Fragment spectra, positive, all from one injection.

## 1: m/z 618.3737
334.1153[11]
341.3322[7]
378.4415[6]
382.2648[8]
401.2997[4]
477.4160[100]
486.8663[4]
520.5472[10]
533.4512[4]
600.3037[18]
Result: Ion formula C31H57NO9P+; adduct and structure open. A better scan would help confirm this. It comes off at 23.7 min.

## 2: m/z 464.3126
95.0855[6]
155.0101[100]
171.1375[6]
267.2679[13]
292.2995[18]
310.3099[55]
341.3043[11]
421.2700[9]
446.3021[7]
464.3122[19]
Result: Ion C23H47NO6P+, likely [M+H]+ of C23H46NO6P; structure open. It comes off at 23.9 min.
Peaks:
  m/z 464.3122 precursor
  m/z 446.3021 C23H45NO5P+ (H2O lost)
  m/z 421.2700 C21H42O6P+ (C2H5N lost)
  m/z 341.3043 C21H41O3+ (C2H6NO3P lost)
  m/z 310.3099 C20H40NO+ (C3H7O5P lost)
  m/z 292.2995 C20H38N+ (C3H9O6P lost)
  m/z 267.2679 C18H35O+ (C5H12NO5P lost)
  m/z 171.1375 C10H19O2+
  m/z 155.0101 C3H8O5P+
  m/z 95.0855 C7H11+

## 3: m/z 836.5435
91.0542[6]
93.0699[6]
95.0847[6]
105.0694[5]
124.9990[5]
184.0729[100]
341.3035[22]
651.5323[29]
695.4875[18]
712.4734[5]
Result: Probably PS 40:6, C46H78NO10P, as [M+H]+. It comes off at 24.0 min.
Peaks:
  m/z 341.3035 C21H41O3+
  m/z 184.0729 C5H15NO4P+
  m/z 124.9990 C2H6O4P+
  m/z 105.0694 C8H9+
  m/z 95.0847 C7H11+
  m/z 93.0699 C7H9+
  m/z 91.0542 C7H7+

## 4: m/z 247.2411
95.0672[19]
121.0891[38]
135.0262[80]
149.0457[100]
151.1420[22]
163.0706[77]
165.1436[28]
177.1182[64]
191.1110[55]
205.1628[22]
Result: Ion formula C18H31+; adduct and structure open. A better scan would help confirm this. Some main peaks are unassigned, so the spectrum may be mixed. It comes off at 24.1 min.

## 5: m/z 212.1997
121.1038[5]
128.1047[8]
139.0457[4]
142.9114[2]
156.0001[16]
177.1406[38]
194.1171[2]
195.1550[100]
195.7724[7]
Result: Ion formula C13H26NO+; adduct and structure open. A better scan would help confirm this. Some main peaks are unassigned, so the spectrum may be mixed. It comes off at 24.2 min.

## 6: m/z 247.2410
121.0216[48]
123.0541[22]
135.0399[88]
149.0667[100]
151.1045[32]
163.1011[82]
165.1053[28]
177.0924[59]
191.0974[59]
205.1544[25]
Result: Ion formula C18H31+; adduct and structure open. A better scan would help confirm this. Some main peaks are unassigned, so the spectrum may be mixed. It comes off at 25.1 min.

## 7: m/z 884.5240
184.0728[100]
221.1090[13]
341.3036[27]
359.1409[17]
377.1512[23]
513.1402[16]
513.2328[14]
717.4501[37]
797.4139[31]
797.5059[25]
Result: Tentative composition C46H79NO13P+. It comes off at 25.1 min.
Peaks:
  m/z 717.4501 C41H66O8P+ (C5H13NO5 lost)
  m/z 513.1402 C22H28NO11P+•
  m/z 377.1512 C20H26O5P+
  m/z 359.1409 C20H24O4P+
  m/z 341.3036 C21H41O3+
  m/z 184.0728 C5H15NO4P+

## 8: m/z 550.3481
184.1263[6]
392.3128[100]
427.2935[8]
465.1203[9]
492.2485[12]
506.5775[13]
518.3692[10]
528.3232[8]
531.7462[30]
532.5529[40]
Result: Tentative composition C27H53NO8P+. A better scan would help confirm this. It comes off at 25.2 min.

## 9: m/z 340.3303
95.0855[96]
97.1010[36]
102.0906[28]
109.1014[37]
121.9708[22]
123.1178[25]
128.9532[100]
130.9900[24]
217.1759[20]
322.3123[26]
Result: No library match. Formula: undetermined. By mass alone: 109.1014 C8H13+, 97.1010 C7H13+, 95.0855 C7H11+. It comes off at 25.3 min.

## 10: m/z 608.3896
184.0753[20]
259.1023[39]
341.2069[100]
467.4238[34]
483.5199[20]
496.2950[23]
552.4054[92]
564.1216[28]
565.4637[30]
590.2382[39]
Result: Tentative composition C30H59NO9P+. A better scan would help confirm this. It comes off at 25.4 min.

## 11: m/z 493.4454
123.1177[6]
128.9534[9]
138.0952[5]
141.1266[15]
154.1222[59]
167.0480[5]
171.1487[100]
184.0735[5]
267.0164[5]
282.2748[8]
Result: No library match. Ranked ion formulas (unconfirmed): C29H57N4O2+ 0.17. It comes off at 25.5 min.

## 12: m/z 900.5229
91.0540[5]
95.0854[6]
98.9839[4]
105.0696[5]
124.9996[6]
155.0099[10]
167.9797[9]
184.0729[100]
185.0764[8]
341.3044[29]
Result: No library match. Formula: undetermined. By mass alone: 95.0854 C7H11+, 91.0540 C7H7+. It comes off at 25.7 min.

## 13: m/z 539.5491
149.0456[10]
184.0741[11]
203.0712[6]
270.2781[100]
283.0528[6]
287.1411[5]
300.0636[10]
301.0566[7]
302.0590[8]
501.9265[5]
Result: Possibly a dimer of the ion at 270.2781. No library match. Ranked ion formulas (unconfirmed): C34H71N2O2+ 0.40. By mass alone: 149.0456 C6H5N4O+. It comes off at 26.0 min.

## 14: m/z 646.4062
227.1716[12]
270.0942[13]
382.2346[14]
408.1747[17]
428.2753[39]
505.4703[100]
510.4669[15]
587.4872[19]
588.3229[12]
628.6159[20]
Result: Tentative composition C33H61NO9P+. A better scan would help confirm this. It comes off at 26.1 min.

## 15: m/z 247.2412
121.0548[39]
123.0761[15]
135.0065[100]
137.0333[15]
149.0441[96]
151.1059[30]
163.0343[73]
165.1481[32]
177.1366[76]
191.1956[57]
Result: Ion formula C18H31+; adduct and structure open. A better scan would help confirm this. Some main peaks are unassigned, so the spectrum may be mixed. It comes off at 26.2 min.

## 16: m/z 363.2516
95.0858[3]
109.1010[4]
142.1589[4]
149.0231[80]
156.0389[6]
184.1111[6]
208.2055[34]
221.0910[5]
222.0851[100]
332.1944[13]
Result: Ion formula C22H35O4+; adduct and structure open. A better scan would help confirm this. It comes off at 26.3 min.

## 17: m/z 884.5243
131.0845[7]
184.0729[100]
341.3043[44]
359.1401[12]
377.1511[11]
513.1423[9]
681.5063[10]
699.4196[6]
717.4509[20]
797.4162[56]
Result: Tentative composition C46H79NO13P+. It comes off at 26.4 min.
Peaks:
  m/z 699.4196 C37H64O10P+ (C9H15NO3 lost)
  m/z 377.1511 C20H26O5P+
  m/z 359.1401 C20H24O4P+
  m/z 341.3043 C21H41O3+
  m/z 184.0729 C5H15NO4P+
  m/z 131.0845 C10H11+

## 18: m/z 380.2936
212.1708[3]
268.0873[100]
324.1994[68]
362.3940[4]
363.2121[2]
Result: Ion formula C26H38NO+; adduct and structure open. A better scan would help confirm this. Some main peaks are unassigned, so the spectrum may be mixed. It comes off at 26.5 min.

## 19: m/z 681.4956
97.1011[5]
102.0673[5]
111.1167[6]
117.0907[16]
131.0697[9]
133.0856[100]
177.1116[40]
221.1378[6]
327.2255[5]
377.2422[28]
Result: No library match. Formula: undetermined. By mass alone: 133.0856 C6H13O3+, 117.0907 C6H13O2+, 111.1167 C8H15+, 97.1011 C7H13+. Commonly read as 133.0856 (polyethylene glycol unit), though other structures fit. It comes off at 26.6 min.

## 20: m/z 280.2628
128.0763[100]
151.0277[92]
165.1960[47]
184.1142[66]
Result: Tentative composition C18H34NO+. It comes off at 27.1 min.

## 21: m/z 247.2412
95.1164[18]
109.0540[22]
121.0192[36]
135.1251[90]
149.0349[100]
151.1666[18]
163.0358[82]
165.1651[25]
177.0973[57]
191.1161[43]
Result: Ion formula C18H31+; adduct and structure open. A better scan would help confirm this. Some main peaks are unassigned, so the spectrum may be mixed. It comes off at 27.3 min.

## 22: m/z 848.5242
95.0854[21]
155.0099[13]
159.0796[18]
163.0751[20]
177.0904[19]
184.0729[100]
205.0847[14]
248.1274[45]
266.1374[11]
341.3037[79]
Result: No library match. Formula: undetermined. By mass alone: 95.0854 C7H11+. It comes off at 27.3 min.

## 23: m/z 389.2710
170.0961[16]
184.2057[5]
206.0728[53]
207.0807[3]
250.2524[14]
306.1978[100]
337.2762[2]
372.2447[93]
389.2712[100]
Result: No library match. Ranked ion formulas (unconfirmed): C24H38ClN2+ 0.11. Precursor loses NH3 to 372.2447. By mass alone: 170.0961 C12H12N+. It comes off at 27.5 min.

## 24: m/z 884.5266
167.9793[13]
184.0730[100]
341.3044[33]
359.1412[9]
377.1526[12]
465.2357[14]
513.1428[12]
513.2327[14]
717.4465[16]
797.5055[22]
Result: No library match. Formula: undetermined. It comes off at 27.6 min.

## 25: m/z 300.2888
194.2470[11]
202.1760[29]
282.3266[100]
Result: Ion formula C18H38NO2+; adduct and structure open. Some main peaks are unassigned, so the spectrum may be mixed. It comes off at 27.9 min.

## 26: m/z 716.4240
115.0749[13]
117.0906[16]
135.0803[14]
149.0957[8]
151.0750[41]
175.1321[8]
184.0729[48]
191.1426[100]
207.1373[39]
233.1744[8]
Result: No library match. Formula: undetermined. By mass alone: 149.0957 C10H13O+, 135.0803 C9H11O+, 117.0906 C6H13O2+. It comes off at 28.0 min.

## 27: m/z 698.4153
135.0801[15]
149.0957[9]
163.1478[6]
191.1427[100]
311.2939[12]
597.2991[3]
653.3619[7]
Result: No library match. Ranked ion formulas (unconfirmed): C40H61NO7P+ 0.24. By mass alone: 163.1478 C12H19+, 149.0957 C10H13O+, 135.0801 C9H11O+. It comes off at 28.1 min.

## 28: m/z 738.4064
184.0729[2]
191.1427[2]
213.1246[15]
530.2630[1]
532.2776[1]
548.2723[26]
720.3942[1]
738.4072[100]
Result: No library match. Ranked ion formulas (unconfirmed): C42H57N3NaO7+ 0.23. It comes off at 28.2 min.

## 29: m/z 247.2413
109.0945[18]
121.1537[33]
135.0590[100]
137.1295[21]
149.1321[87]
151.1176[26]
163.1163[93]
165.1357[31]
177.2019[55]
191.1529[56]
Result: Ion formula C18H31+; adduct and structure open. A better scan would help confirm this. Some main peaks are unassigned, so the spectrum may be mixed. It comes off at 28.4 min.

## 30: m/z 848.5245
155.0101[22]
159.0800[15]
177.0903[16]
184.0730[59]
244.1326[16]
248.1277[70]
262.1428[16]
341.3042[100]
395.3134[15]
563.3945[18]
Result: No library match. Formula: undetermined. It comes off at 28.4 min.

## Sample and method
Sample origin: Mus musculus
Instrument: LTQ Orbitrap Velos
Sample: extract: MPLEx chloroform/methanol, lipid phase; time: 1 days; material: brain cortex; method: LC-MS/MS lipidomics, positive mode, C18 150 mm; strain: C57BL/6J; treatment: wild-type West Nile virus
Project: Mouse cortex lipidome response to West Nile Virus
Keywords: omics, lipidomics, WNV
